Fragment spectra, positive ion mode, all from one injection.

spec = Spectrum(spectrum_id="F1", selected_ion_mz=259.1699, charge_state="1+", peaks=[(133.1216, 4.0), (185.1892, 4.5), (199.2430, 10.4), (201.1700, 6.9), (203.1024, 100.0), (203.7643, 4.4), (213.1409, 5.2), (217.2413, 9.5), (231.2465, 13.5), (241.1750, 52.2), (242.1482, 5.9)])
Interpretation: Ion formula C17H23O2+; adduct and structure open. A better scan would help confirm this. RT 226 s.

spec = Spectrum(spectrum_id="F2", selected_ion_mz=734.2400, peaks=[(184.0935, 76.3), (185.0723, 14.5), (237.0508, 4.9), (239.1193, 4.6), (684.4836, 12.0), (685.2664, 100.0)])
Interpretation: Ranked ion formulas (unconfirmed): C37H40N3O11S+ 0.10. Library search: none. RT 1108 s.

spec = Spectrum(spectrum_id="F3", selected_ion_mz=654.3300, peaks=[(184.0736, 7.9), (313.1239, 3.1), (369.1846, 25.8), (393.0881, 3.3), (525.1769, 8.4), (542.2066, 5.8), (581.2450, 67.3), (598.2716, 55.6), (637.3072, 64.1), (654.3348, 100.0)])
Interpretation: Ranked ion formulas (unconfirmed): C40H45N3NaO4+ 0.11. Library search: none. RT 462 s.

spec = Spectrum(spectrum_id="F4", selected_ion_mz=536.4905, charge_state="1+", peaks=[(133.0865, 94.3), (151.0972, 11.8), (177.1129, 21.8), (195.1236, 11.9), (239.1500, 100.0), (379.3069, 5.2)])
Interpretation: Fragments with one fitting formula: 151.0972 C6H15O4+, 133.0865 C6H13O3+. Often a marker: 133.0865 (polyethylene glycol unit); isomers are possible. No confident formula. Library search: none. RT 837 s.

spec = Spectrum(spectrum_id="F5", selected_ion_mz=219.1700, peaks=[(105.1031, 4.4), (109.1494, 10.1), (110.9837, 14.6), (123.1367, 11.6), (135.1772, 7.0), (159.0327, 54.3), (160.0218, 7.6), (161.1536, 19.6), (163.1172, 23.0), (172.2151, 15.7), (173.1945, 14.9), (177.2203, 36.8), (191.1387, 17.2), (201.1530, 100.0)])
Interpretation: Mass differences fit C2H4 to 191.1387. Fragments with one fitting formula: 161.1536 C9H21O2+. No confident formula. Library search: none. RT 815 s.

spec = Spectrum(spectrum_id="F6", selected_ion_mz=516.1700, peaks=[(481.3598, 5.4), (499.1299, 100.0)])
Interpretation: Ranked ion formulas (unconfirmed): C26H30NO8S+ 0.10. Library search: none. RT 211 s.

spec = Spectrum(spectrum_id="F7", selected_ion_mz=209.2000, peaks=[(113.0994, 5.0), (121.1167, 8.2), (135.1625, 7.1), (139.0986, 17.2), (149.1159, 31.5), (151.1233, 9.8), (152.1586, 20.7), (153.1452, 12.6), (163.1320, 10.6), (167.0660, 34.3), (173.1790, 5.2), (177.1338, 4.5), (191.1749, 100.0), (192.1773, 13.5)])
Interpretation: Fragments with one fitting formula: 151.1233 C9H15N2+. No confident formula. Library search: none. RT 500 s.

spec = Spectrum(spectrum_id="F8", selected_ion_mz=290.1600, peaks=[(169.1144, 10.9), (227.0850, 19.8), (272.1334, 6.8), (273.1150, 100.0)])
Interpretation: Ion formula C13H24NO6+; adduct and structure open. A better scan would help confirm this. Some main peaks are unassigned, so the spectrum may be mixed. RT 9 s.

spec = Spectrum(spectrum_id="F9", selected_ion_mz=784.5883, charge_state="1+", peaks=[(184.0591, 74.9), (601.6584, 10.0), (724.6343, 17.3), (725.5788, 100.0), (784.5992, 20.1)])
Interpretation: Ion formula probably C44H83NO8P+. RT 1201 s.

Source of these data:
Organism or sample type: Homo sapiens
MS platform: LTQ Velos ETD
Preparation in this study: Modified Folch (MPLEx) extraction of 200 µL CSF; lipids reconstituted in methanol, CSH C18 UPLC, Velos-ETD Orbitrap, positive mode, HCD and CID fragmentation.
This injection: clinical group: reference population (no known metabolic disease); material: cerebrospinal fluid; method: lipidomics LC-MS/MS positive mode
Title: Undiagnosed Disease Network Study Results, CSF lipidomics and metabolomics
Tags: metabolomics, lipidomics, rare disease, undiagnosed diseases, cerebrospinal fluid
